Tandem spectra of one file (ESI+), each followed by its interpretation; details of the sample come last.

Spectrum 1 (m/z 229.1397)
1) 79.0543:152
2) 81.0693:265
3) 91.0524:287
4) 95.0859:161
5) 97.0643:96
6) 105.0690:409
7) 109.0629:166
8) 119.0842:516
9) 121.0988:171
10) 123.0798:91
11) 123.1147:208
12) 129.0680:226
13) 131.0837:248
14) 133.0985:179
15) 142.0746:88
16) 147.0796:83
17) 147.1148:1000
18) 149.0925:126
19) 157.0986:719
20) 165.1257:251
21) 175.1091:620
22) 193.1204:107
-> Precursor loses 3 H2O to 175.1091. tR 267 s.

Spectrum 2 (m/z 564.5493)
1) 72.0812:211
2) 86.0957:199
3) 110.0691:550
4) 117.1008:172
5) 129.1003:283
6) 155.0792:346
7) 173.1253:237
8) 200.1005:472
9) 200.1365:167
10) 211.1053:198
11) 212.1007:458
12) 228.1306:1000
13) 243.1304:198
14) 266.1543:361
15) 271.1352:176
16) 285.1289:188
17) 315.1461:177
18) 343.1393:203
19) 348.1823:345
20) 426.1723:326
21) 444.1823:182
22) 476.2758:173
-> Low-mass fragments fit 86.0957 C5H12N+, 72.0812 C4H10N+. tR 241 s.

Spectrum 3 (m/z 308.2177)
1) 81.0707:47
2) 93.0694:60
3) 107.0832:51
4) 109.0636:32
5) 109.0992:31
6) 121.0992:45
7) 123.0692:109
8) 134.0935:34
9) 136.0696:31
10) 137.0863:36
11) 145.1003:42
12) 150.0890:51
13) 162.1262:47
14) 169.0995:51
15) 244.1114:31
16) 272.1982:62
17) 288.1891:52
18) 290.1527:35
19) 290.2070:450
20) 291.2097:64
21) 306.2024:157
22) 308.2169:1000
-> Precursor loses H2O to 290.2070, 2 H2O to 272.1982. Low-mass fragments fit 93.0694 C7H9+, 81.0707 C6H9+. tR 232 s.

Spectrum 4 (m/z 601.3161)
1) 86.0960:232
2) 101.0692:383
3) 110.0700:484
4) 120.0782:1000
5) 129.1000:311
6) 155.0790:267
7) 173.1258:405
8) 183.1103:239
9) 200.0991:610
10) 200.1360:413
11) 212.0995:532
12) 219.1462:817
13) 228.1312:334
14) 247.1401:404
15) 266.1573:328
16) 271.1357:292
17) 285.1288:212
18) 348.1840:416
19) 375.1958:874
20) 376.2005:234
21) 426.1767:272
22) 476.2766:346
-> Low-mass fragments fit 86.0960 C5H12N+. tR 248 s.

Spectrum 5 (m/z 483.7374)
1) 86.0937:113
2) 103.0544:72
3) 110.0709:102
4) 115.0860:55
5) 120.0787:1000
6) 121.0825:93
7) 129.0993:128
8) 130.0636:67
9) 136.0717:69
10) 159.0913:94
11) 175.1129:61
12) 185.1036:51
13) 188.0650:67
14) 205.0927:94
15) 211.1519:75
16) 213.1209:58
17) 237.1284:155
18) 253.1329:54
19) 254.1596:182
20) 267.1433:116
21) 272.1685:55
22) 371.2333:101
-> Low-mass fragments fit 159.0913 C10H11N2+, 115.0860 C5H11N2O+, 103.0544 C8H7+. tR 234 s.

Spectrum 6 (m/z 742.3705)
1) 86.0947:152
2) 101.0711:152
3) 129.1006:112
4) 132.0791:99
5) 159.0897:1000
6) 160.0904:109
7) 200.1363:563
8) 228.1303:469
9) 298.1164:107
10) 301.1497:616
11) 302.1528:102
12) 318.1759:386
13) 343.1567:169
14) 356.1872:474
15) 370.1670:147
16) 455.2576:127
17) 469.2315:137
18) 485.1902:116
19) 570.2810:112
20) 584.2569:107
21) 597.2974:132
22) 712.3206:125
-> Low-mass fragments fit 101.0711 C4H9N2O+. tR 240 s.

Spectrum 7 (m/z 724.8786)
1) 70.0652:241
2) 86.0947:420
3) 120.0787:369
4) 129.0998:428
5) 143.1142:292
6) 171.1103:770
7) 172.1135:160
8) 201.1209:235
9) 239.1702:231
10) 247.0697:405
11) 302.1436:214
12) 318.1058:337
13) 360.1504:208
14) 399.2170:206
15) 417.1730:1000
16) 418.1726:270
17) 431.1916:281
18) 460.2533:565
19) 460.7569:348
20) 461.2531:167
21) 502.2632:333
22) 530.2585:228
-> Low-mass fragments fit 70.0652 C4H8N+. tR 237 s.

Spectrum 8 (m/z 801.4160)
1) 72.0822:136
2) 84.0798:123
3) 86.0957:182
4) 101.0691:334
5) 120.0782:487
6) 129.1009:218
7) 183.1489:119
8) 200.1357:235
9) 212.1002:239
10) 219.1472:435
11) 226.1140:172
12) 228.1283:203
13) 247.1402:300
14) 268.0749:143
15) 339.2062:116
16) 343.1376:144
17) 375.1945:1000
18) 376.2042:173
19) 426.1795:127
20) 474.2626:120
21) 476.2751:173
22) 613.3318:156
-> Low-mass fragments fit 86.0957 C5H12N+, 84.0798 C5H10N+. tR 248 s.

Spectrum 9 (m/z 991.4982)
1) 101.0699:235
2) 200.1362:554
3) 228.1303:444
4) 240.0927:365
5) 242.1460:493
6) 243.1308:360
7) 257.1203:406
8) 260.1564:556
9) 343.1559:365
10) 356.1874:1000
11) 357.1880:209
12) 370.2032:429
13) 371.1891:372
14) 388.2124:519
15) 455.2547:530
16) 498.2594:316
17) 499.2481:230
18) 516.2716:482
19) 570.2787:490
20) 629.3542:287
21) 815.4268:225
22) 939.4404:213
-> Low-mass fragments fit 101.0699 C4H9N2O+. tR 245 s.

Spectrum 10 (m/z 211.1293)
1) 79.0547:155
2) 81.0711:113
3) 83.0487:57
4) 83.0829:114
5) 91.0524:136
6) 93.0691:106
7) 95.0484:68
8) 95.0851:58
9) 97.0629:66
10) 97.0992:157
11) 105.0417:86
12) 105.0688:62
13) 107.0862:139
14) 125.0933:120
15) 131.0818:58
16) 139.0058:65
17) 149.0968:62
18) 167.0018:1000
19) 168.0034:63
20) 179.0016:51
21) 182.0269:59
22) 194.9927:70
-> Low-mass fragments fit 81.0711 C6H9+. tR 232 s.

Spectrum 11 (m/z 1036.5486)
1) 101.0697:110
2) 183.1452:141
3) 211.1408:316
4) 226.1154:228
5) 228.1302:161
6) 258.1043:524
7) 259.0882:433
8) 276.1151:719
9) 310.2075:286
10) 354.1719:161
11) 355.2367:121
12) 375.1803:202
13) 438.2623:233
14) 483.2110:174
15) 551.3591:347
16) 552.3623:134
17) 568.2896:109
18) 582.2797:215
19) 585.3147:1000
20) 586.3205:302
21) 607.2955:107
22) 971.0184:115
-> Unknown. tR 232 s.

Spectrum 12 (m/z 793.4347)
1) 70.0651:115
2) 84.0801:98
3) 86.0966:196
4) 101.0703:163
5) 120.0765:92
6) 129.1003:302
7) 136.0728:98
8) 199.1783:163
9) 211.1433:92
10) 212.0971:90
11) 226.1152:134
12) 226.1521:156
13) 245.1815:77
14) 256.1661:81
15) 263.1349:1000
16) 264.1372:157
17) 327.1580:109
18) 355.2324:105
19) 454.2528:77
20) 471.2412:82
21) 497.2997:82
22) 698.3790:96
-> Low-mass fragments fit 101.0703 C4H9N2O+, 86.0966 C5H12N+, 84.0801 C5H10N+, 70.0651 C4H8N+. tR 255 s.

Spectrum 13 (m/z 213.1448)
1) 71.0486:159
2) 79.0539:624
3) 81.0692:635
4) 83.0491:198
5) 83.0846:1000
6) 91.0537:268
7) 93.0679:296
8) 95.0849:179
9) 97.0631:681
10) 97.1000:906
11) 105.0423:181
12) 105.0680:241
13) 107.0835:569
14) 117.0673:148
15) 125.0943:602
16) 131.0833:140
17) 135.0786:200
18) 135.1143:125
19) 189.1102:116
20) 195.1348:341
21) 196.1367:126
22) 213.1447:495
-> Precursor loses H2O to 195.1348. tR 233 s.

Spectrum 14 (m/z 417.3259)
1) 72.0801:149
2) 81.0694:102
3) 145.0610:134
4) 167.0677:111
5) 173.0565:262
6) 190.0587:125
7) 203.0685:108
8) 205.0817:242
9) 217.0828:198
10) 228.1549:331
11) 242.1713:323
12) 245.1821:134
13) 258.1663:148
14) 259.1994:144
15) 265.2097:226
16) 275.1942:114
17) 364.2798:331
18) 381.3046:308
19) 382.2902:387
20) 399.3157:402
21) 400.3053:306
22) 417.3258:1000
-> Precursor loses H2O to 399.3157, H2O + NH3 to 382.2902, 2 H2O to 381.3046. Low-mass fragments fit 81.0694 C6H9+, 72.0801 C4H10N+. tR 256 s.

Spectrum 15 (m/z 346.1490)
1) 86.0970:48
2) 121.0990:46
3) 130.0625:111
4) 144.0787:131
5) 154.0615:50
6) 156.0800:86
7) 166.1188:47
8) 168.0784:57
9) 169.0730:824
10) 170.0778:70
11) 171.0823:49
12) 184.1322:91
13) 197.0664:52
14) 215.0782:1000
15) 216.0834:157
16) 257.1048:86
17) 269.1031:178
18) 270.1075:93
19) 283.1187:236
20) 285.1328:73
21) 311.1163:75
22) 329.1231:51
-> Ranked ion formulas (unconfirmed): C15H24NO8+ 0.74. Top candidate: [M+NH4]+ of C15H20O8. If C15H24NO8+: fragment formulas: 329.1231 C15H21O8+, 285.1328 C14H21O6+, 283.1187 C14H19O6+, 269.1031 C13H17O6+, 197.0664 C6H13O7+, 184.1322 C10H18NO2+, 156.0800 C11H10N+. tR 246 s.

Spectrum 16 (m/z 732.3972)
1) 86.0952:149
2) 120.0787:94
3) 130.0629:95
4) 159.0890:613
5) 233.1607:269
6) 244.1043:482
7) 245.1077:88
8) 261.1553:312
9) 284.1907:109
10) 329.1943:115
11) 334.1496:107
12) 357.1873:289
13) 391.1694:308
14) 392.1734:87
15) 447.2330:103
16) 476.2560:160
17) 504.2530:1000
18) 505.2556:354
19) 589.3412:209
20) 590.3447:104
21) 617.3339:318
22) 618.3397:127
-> Low-mass fragments fit 86.0952 C5H12N+. Ranked ion formulas (unconfirmed): C39H58NO12+ 0.12. tR 265 s.

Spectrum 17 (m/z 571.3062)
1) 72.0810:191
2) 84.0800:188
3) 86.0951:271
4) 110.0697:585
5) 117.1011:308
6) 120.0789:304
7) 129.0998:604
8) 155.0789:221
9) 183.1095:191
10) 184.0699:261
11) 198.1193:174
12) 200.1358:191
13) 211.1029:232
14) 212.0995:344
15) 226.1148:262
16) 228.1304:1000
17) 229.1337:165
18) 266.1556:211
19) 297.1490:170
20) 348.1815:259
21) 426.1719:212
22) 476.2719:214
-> Low-mass fragments fit 117.1011 C5H13N2O+, 84.0800 C5H10N+, 72.0810 C4H10N+. tR 233 s.

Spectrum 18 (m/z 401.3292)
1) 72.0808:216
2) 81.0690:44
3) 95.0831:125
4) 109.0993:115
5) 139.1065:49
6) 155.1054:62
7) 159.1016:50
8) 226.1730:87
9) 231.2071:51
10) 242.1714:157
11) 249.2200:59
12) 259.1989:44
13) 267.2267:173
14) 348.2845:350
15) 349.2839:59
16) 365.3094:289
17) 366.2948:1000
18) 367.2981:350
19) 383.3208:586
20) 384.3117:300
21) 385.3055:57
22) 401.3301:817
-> Precursor loses H2O to 383.3208, 2 H2O to 365.3094. Low-mass fragments fit 72.0808 C4H10N+. tR 277 s.

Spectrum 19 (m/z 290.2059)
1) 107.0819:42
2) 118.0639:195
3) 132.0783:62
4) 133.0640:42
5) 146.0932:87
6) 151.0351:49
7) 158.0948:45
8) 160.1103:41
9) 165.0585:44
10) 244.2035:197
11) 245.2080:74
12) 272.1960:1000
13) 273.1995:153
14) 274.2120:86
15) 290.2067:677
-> Precursor loses H2O to 272.1960. Ranked ion formulas (unconfirmed): C13H28N3O4+ 0.85. Top candidate: [M+H]+ of C13H27N3O4. If C13H28N3O4+: fragments: 272.1960 C13H26N3O3+, 244.2035 C12H26N3O2+, 146.0932 C5H12N3O2+, 133.0640 C9H9O+, 118.0639 C8H8N+, 107.0819 C3H11N2O2+. tR 272 s.

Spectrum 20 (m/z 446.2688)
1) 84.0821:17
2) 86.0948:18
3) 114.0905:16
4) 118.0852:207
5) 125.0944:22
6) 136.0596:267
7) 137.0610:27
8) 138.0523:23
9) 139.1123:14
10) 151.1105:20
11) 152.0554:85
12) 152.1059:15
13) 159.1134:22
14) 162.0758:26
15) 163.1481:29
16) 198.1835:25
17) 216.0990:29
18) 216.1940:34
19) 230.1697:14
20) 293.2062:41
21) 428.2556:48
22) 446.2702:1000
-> Low-mass fragments fit 163.1481 C12H19+, 139.1123 C9H15O+, 118.0852 C5H12NO2+. tR 268 s.

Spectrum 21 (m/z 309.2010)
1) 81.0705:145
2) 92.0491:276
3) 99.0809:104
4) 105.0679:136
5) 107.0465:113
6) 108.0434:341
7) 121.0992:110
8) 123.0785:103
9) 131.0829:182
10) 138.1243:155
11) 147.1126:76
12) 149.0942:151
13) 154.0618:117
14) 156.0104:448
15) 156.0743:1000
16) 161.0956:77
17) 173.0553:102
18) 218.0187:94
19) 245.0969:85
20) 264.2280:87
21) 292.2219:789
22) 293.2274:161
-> Low-mass fragments fit 92.0491 C6H6N+, 81.0705 C6H9+. tR 250 s.

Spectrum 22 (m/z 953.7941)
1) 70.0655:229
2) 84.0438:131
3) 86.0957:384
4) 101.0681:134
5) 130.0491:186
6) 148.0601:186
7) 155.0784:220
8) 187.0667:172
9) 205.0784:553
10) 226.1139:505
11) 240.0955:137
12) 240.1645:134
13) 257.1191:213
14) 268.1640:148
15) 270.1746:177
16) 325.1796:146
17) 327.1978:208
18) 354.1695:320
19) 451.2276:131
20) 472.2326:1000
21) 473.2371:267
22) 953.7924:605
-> Low-mass fragments fit 86.0957 C5H12N+, 84.0438 C4H6NO+, 70.0655 C4H8N+. tR 243 s.

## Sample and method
Source given for the study: food metagenome
Instrument: maXis
Preparation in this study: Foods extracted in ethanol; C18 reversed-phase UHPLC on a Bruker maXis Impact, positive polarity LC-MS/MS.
Sample metadata: extract: ethanol; dose: 1x dilution; material: food; method: C18 RP-UHPLC, positive mode, maXis Impact
Study: FOOD Project - Plate 1
Tags: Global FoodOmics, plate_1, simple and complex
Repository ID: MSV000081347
